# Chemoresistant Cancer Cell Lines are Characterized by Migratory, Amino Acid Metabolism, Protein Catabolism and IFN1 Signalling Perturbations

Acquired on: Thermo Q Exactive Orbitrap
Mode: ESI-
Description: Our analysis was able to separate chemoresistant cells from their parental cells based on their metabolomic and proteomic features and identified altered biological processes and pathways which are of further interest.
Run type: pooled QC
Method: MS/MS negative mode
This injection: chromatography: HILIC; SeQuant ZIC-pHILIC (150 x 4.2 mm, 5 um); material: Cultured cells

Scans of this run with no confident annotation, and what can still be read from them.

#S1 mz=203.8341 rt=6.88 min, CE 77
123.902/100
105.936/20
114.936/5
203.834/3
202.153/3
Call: Likely inorganic or metal-containing ion. Estimated probability 0.80.

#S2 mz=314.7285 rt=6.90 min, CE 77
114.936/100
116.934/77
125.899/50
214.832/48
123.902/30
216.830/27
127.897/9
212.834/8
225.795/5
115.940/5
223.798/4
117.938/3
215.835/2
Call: Likely inorganic or metal-containing ion. Estimated probability 0.80.

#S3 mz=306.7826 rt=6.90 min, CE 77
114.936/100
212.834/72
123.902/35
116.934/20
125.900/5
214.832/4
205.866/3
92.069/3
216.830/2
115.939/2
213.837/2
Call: Likely inorganic or metal-containing ion. Estimated probability 0.80.
